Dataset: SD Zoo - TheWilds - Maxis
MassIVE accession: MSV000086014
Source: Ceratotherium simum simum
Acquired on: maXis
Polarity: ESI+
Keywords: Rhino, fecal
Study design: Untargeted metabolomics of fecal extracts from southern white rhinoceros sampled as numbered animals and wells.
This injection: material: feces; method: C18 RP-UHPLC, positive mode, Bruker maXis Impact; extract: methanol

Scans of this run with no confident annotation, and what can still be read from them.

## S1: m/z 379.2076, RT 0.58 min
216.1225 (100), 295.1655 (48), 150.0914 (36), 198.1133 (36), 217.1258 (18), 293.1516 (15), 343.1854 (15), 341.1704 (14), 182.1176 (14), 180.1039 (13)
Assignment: Likely formula C16H30N2O8 ([M+H]+, ion C16H31N2O8+). Estimated probability 0.94.
Chance of each structure for C16H30N2O8 [M+H]+: CC(C)C(NC(=O)C(NCC(=O)C(O)C(O)C(O)CO)C(C)C)C(=O)O (in silico) (0.10) | CC(C)C(NC(=O)C(NCC1(O)OCC(O)C(O)C1O)C(C)C)C(=O)O (in silico) (0.04) | something else (0.86)
Annotated peaks: m/z 150.0914 C9H12NO+ | m/z 180.1039 C10H14NO2+ | m/z 182.1176 C10H16NO2+ | m/z 198.1133 C10H16NO3+ | m/z 293.1516 C15H21N2O4+ (CH10O4 lost) | m/z 295.1655 C15H23N2O4+ (CH8O4 lost)

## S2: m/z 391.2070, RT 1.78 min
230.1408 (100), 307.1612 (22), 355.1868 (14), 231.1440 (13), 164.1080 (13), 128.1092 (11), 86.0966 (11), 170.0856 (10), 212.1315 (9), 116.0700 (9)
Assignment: Likely formula C17H30N2O8 ([M+H]+, ion C17H31N2O8+). Estimated probability 0.90.
Chance of each structure for C17H30N2O8 [M+H]+: CC(C)CC(NCC(=O)C(O)C(O)C(O)CO)C(=O)N1CCCC1C(=O)O (in silico) (0.17) | CCC(C)C(NCC(=O)C(O)C(O)C(O)CO)C(=O)N1CCCC1C(=O)O (in silico) (0.03) | something else (0.80)
Annotated peaks: m/z 86.0966 C5H12N+ | m/z 164.1080 C10H14NO+ | m/z 230.1408 C11H20NO4+ | m/z 355.1868 C17H27N2O6+ (2 H2O lost)

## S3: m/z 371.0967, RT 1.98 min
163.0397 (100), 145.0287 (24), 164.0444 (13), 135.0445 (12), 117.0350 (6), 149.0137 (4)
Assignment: Likely formula C16H18O10 ([M+H]+, ion C16H19O10+). Estimated probability 0.70.
Chance of each structure for C16H18O10 [M+H]+: O=C(C=Cc1ccc(O)c(O)c1)OC1CC(O)(C(=O)O)C(O)C(O)C1O (0.12) | O=C(C=Cc1ccc(O)c(O)c1)OC1C(O)C(O)CC(O)(C(=O)O)C1O (in silico) (0.07) | O=C(C=Cc1ccc(O)c(O)c1)OC1(O)CC(O)(C(=O)O)CC(O)C1O (0.03) | O=C(C=Cc1ccc(O)c(O)c1)OC1C(C(=O)O)OC(CO)C(O)C1O (0.03) | something else (0.75)
Annotated peaks: m/z 117.0350 C8H5O+ | m/z 135.0445 C8H7O2+ | m/z 145.0287 C9H5O2+ | m/z 163.0397 C9H7O3+

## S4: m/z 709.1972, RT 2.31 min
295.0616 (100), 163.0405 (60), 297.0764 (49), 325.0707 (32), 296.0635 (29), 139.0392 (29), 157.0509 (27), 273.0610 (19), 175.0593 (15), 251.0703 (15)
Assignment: Candidate ion formulas, none certain: C30H38NaO18+ (score 0.30, explains 92%). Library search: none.

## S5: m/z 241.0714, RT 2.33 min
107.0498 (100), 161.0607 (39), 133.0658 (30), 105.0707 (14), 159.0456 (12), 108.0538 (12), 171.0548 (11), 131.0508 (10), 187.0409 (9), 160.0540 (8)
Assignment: [M+H]+ of C11H12O6; best candidate, uncertain: Eucomic acid, O=C(O)CC(O)(Cc1ccc(O)cc1)C(=O)O. Estimated probability 0.60.
Chance of each structure for C11H12O6 [M+H]+: Eucomic acid, O=C(O)CC(O)(Cc1ccc(O)cc1)C(=O)O (0.60) | 2-hydroxy-2-[2-(4-hydroxyphenyl)ethyl]propanedioic acid, O=C(O)C(O)(CCc1ccc(O)cc1)C(=O)O (0.04) | O=C(O)C(Cc1ccc(O)c(CO)c1)C(=O)O (0.03) | something else (0.33)
Annotated peaks: m/z 105.0707 C8H9+ | m/z 107.0498 C7H7O+ | m/z 131.0508 C9H7O+ | m/z 133.0658 C9H9O+ | m/z 159.0456 C10H7O2+ (CH6O4 lost) | m/z 161.0607 C10H9O2+ (CH4O4 lost) | m/z 187.0409 C11H7O3+ (3 H2O lost)

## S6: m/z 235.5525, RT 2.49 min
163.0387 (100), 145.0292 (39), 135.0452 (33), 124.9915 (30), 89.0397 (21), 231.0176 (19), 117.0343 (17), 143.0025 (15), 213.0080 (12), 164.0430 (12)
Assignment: Formula: undetermined. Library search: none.

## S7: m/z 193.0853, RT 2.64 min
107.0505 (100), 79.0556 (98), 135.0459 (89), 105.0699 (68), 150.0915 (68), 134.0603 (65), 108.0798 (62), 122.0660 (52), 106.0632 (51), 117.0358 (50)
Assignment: Best ion formula, uncertain: C11H13O3+. The call may need more than this one scan.

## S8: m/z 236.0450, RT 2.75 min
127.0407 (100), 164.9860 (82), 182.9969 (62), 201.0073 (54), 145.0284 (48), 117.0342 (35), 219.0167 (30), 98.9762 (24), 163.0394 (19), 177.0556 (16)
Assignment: Neutral losses: H2O + NH3 to 201.0073. Formula: undetermined. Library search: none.

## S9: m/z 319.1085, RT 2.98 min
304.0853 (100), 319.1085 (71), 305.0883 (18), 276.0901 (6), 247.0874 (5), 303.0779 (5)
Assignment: Best ion formula, uncertain: C19H15N2O3+. Estimated probability 0.73.
Annotated peaks: m/z 247.0874 C16H11N2O+ (C3H4O2 lost) | m/z 303.0779 C18H11N2O3+ (CH4 lost) | m/z 304.0853 C18H12N2O3+• | m/z 319.1085 C19H15N2O3+ (precursor)

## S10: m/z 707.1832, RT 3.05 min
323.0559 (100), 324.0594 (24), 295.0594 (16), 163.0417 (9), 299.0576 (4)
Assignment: Best ion formula, uncertain: C32H35O18+. Estimated probability 0.80.
Annotated peaks: m/z 299.0576 C16H11O6+ | m/z 323.0559 C18H11O6+

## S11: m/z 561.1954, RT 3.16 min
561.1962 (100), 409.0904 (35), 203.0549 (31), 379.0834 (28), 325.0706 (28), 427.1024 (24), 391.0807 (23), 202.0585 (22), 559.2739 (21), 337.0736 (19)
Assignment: Ion formula C26H34NaO12+; adduct and structure open.

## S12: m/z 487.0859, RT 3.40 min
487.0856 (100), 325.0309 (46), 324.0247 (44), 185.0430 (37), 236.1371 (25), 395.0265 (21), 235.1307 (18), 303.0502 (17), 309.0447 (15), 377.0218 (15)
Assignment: Ion formula C21H20NaO12+; adduct and structure open.

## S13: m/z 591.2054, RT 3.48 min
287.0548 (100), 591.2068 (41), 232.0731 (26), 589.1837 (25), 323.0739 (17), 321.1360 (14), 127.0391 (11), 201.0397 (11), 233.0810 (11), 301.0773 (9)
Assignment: Best ion formula, uncertain: C27H36NaO13+. Estimated probability 0.80.
Annotated peaks: m/z 127.0391 C6H7O3+ | m/z 201.0397 C8H9O6+ | m/z 287.0548 C13H12NaO6+ | m/z 301.0773 C9H17O11+ | m/z 321.1360 C17H21O6+ | m/z 591.2068 C27H36NaO13+ (precursor)

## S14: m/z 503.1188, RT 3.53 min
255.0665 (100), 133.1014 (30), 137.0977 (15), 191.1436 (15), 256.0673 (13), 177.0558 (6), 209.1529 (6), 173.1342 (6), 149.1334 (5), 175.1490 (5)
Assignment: [M+H]+ of C24H22O12; probably Malonyldaidzin, O=C(O)CC(=O)OCC1OC(Oc2ccc3c(=O)c(-c4ccc(O)cc4)coc3c2)C(O)C(O)C1O or a near isomer. Estimated probability 0.77.
Chance of each structure for C24H22O12 [M+H]+: Malonyldaidzin, O=C(O)CC(=O)OCC1OC(Oc2ccc3c(=O)c(-c4ccc(O)cc4)coc3c2)C(O)C(O)C1O (0.12) | something else (0.88)
Annotated peaks: m/z 133.1014 C10H13+ | m/z 137.0977 C9H13O+ | m/z 173.1342 C13H17+ | m/z 177.0558 C10H9O3+ | m/z 255.0665 C15H11O4+

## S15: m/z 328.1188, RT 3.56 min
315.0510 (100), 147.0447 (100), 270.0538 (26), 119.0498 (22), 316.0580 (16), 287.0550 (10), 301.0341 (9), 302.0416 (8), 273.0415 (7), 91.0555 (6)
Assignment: Ion formula C18H18NO5+; adduct and structure open. Estimated probability 0.97.
Annotated peaks: m/z 91.0555 C7H7+ | m/z 119.0498 C8H7O+ | m/z 147.0447 C9H7O2+ | m/z 270.0538 C15H10O5+•

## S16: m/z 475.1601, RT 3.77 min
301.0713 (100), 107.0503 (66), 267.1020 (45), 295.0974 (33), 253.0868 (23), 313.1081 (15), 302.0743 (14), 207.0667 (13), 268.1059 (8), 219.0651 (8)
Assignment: Likely formula C24H26O10 ([M+H]+, ion C24H27O10+). Estimated probability 0.82.
Chance of each structure for C24H26O10 [M+H]+: COc1ccc(C2=CC(=O)OC2Cc2ccc(O)cc2)c(OC2OC(CO)C(O)C(O)C2O)c1 (0.20) | COc1ccc(C2=CC(=O)OC2Cc2ccc(OC3OC(CO)C(O)C(O)C3O)cc2)c(O)c1 (0.07) | something else (0.73)
Annotated peaks: m/z 107.0503 C7H7O+ | m/z 207.0667 C11H11O4+ | m/z 219.0651 C12H11O4+ | m/z 253.0868 C16H13O3+ | m/z 267.1020 C17H15O3+ | m/z 295.0974 C18H15O4+ | m/z 301.0713 C16H13O6+ | m/z 313.1081 C18H17O5+

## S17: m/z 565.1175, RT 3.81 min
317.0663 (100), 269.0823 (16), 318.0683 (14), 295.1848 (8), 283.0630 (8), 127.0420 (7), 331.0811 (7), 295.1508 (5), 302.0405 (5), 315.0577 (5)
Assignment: [M+H]+ of C25H24O15; a weak lead is Isorhamnetin 3-(6''-malonylglucoside), COc1cc(-c2oc3cc(O)cc(O)c3c(=O)c2OC2OC(COC(=O)CC(=O)O)C(O)C(O)C2O)ccc1O or something close to it. Estimated probability 0.56.
Chance of each structure for C25H24O15 [M+H]+: Isorhamnetin 3-(6''-malonylglucoside), COc1cc(-c2oc3cc(O)cc(O)c3c(=O)c2OC2OC(COC(=O)CC(=O)O)C(O)C(O)C2O)ccc1O (0.10) | COc1c(-c2ccc(O)c(O)c2)oc2cc(OC3OC(COC(=O)CC(=O)O)C(O)C(O)C3O)cc(O)c2c1=O (0.08) | something else (0.82)
Annotated peaks: m/z 269.0823 C16H13O4+ | m/z 283.0630 C16H11O5+ | m/z 315.0577 C9H15O12+ | m/z 317.0663 C16H13O7+ | m/z 331.0811 C17H15O7+

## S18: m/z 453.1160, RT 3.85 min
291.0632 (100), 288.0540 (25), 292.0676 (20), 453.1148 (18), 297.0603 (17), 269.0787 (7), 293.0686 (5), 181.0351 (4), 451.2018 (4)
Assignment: [M+Na]+ of C22H22O9; a weak lead is Ononin, COc1ccc(-c2coc3cc(OC4OC(CO)C(O)C(O)C4O)ccc3c2=O)cc1 or something close to it. Estimated probability 0.62.
Chance of each structure for C22H22O9 [M+Na]+: Ononin, COc1ccc(-c2coc3cc(OC4OC(CO)C(O)C(O)C4O)ccc3c2=O)cc1 (0.47) | COc1ccc(-c2cc(=O)oc3cc(OC4OC(CO)C(O)C(O)C4O)ccc23)cc1 (0.05) | something else (0.48)
Annotated peaks: m/z 181.0351 C5H9O7+ | m/z 269.0787 C14H14NaO4+ | m/z 291.0632 C16H12NaO4+ | m/z 297.0603 C11H14NaO8+ | m/z 453.1148 C22H22NaO9+ (precursor)

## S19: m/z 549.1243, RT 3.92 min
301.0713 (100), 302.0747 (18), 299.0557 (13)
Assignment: [M+H]+ of C25H24O14; a weak lead is Luteolin 4'-methyl ether 7-(6''-malonylglucoside), COc1ccc(-c2cc(=O)c3c(O)cc(OC4OC(COC(=O)CC(=O)O)C(O)C(O)C4O)cc3o2)cc1O or something close to it. Estimated probability 0.52.
Chance of each structure: Luteolin 4'-methyl ether 7-(6''-malonylglucoside), COc1ccc(-c2cc(=O)c3c(O)cc(OC4OC(COC(=O)CC(=O)O)C(O)C(O)C4O)cc3o2)cc1O as [M+H]+ (0.17) | Chrysoeriol 7-O-(6''-malonyl-glucoside), COc1cc(-c2cc(=O)c3c(O)cc(OC4OC(COC(=O)CC(=O)O)C(O)C(O)C4O)cc3o2)ccc1O as [M+H]+ (0.06) | Peonidin 3-(6''-malonyl-glucoside), COc1cc(-c2[o+]c3cc(O)cc(O)c3cc2OC2OC(COC(=O)CC(=O)O)C(O)C(O)C2O)ccc1O as [M]+ (0.05) | something else (0.72)
Annotated peaks: m/z 299.0557 C16H11O6+ | m/z 301.0713 C16H13O6+

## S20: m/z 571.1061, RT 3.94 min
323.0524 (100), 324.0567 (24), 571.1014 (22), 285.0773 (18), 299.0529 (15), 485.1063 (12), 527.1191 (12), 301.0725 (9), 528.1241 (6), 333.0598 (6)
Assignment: Likely formula C25H24O14 ([M+Na]+, ion C25H24NaO14+). Estimated probability 0.79.
Annotated peaks: m/z 285.0773 C16H13O5+ | m/z 299.0529 C14H12NaO6+ | m/z 301.0725 C16H13O6+ | m/z 323.0524 C16H12NaO6+ | m/z 333.0598 C14H14NaO8+ | m/z 485.1063 C22H22NaO11+ (C3H2O3 lost) | m/z 527.1191 C24H24NaO12+ (CO2 lost)

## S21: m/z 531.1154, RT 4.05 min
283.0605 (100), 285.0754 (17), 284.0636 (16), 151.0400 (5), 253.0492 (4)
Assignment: Formula: undetermined. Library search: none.

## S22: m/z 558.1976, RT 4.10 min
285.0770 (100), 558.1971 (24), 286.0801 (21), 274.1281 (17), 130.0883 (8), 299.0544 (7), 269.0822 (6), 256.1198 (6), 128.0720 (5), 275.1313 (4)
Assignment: Best ion formula, uncertain: C28H32NO11+. Estimated probability 0.76.
Annotated peaks: m/z 128.0720 C6H10NO2+ | m/z 256.1198 C12H18NO5+ | m/z 269.0822 C16H13O4+ | m/z 285.0770 C16H13O5+ | m/z 558.1971 C28H32NO11+ (precursor)

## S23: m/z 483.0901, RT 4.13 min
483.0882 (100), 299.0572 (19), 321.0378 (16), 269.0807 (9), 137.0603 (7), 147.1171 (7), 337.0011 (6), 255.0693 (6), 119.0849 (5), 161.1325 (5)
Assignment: Neutral losses: C6H10O5 to 321.0378. Small ions: 161.1325 C12H17+, 147.1171 C11H15+. Formula: undetermined. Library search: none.

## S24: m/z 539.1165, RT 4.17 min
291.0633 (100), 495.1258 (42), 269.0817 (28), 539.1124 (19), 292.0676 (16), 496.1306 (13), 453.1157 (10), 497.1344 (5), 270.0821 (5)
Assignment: [M+Na]+ of C25H24O12; a weak lead is 6'-Malonyl Ononin, COc1ccc(-c2coc3cc(OC4OC(COC(=O)CC(=O)O)C(O)C(O)C4O)ccc3c2=O)cc1 or something close to it. Estimated probability 0.59.
Chance of each structure for C25H24O12 [M+Na]+: 6'-Malonyl Ononin, COc1ccc(-c2coc3cc(OC4OC(COC(=O)CC(=O)O)C(O)C(O)C4O)ccc3c2=O)cc1 (0.59) | Cc1ccc(-c2coc3cc(OC4OC(COC(=O)CC(=O)O)C(O)C(O)C4O)cc(O)c3c2=O)cc1 (0.05) | COc1ccc2c(=O)c(-c3ccc(OC4OC(COC(=O)CC(=O)O)C(O)C(O)C4O)cc3)coc2c1 (in silico) (0.03) | something else (0.33)
Annotated peaks: m/z 269.0817 C16H13O4+ | m/z 291.0633 C16H12NaO4+ | m/z 453.1157 C22H22NaO9+ (C3H2O3 lost)

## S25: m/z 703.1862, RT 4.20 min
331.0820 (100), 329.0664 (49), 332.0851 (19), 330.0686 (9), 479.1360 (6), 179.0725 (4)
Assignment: Likely formula C33H34O17 ([M+H]+, ion C33H35O17+). Estimated probability 0.73.
Annotated peaks: m/z 329.0664 C17H13O7+ | m/z 331.0820 C17H15O7+ | m/z 479.1360 C26H23O9+

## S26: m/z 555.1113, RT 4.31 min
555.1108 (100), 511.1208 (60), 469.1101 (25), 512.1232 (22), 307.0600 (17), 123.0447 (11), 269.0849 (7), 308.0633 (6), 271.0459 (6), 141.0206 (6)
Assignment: [M+Na]+ of C25H24O13; a weak lead is Maackiain-3-O-glucosyl-6''-O-malonate, O=C(O)CC(=O)OCC1OC(Oc2ccc3c(c2)OCC2c4cc5c(cc4OC32)OCO5)C(O)C(O)C1O or something close to it. Class: Isoflavonoids. Estimated probability 0.53.
Chance of each structure for C25H24O13 [M+Na]+: Maackiain-3-O-glucosyl-6''-O-malonate, O=C(O)CC(=O)OCC1OC(Oc2ccc3c(c2)OCC2c4cc5c(cc4OC32)OCO5)C(O)C(O)C1O (0.53) | something else (0.47)
Annotated peaks: m/z 123.0447 C7H7O2+ | m/z 271.0459 C11H11O8+ | m/z 511.1208 C24H24NaO11+ (CO2 lost) | m/z 555.1108 C25H24NaO13+ (precursor)

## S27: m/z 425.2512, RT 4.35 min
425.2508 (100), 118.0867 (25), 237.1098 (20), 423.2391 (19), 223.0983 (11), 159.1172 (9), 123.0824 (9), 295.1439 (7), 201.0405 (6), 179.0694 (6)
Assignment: Small ions: 159.1172 C12H15+, 118.0867 C5H12NO2+. Formula: undetermined. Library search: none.

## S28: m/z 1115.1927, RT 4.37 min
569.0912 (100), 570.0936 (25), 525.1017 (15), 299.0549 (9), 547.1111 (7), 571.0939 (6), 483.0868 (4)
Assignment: Ion formula C50H44NaO28+; adduct and structure open. Another ion of the same compound would help confirm this. Some main peaks are unassigned, so the spectrum may be mixed.

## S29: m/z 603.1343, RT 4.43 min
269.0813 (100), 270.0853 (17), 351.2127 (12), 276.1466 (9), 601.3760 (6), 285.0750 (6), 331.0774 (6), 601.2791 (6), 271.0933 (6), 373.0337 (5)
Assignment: Best ion formula, uncertain: C28H27O15+. Estimated probability 0.57.
Annotated peaks: m/z 269.0813 C16H13O4+

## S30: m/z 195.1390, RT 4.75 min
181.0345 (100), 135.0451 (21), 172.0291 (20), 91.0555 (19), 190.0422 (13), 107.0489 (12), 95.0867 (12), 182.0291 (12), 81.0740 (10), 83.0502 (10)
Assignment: Small ions: 95.0867 C7H11+, 91.0555 C7H7+, 83.0502 C5H7O+. Possible markers: 91.0555 (benzyl or tropylium). Formula: undetermined. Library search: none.

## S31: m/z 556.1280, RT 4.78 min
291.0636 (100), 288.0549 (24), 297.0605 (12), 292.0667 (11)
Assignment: Candidate ion formulas, none certain: C21H27NNaO15+ (score 0.79, explains 100%). The first would be C21H27NO15 as [M+Na]+. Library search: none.

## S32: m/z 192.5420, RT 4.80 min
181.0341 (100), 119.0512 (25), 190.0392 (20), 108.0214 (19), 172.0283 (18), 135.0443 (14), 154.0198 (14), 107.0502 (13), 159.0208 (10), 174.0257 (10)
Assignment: Formula: undetermined. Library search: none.

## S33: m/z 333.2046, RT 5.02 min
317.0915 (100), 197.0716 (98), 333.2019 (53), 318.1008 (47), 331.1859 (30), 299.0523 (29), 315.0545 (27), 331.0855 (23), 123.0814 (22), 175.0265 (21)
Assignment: Small ions: 123.0814 C8H11O+. Formula: undetermined. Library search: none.

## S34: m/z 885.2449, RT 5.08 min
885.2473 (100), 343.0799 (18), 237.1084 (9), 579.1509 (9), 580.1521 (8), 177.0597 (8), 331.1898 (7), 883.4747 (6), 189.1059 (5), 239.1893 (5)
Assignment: COc1cc(C=CC(=O)OCC2OC(COC(C)=O)(OC3OC(COC(C)=O)C(OC(C)=O)C(O)C3OC(C)=O)C(OC(=O)C=Cc3ccc(O)c(OC)c3)C2O)ccc1O or a close isomer (C40H46O21, [M+Na]+). This scan alone may not settle the call. Estimated probability 0.90.
Chance of each structure for C40H46O21 [M+Na]+: COc1cc(C=CC(=O)OCC2OC(COC(C)=O)(OC3OC(COC(C)=O)C(OC(C)=O)C(O)C3OC(C)=O)C(OC(=O)C=Cc3ccc(O)c(OC)c3)C2O)ccc1O (0.16) | COc1cc(C=CC(=O)OCC2OC(COC(C)=O)(OC3OC(COC(C)=O)C(O)C(OC(C)=O)C3OC(C)=O)C(OC(=O)C=Cc3ccc(O)c(OC)c3)C2O)ccc1O (0.09) | COc1cc(C=CC(=O)OCC2OC(COC(C)=O)(OC3OC(COC(C)=O)C(OC(C)=O)C(OC(C)=O)C3O)C(OC(=O)C=Cc3ccc(O)c(OC)c3)C2O)ccc1O (0.05) | COc1cc(C=CC(=O)OCC2OC(CO)(OC3OC(COC(C)=O)C(OC(C)=O)C(O)C3OC(C)=O)C(OC(=O)C=Cc3ccc(OC(C)=O)c(OC)c3)C2O)ccc1O (in silico) (0.04) | something else (0.66)
Annotated peaks: m/z 331.1898 C18H28NaO4+ | m/z 343.0799 C16H16NaO7+ | m/z 885.2473 C40H46NaO21+ (precursor)
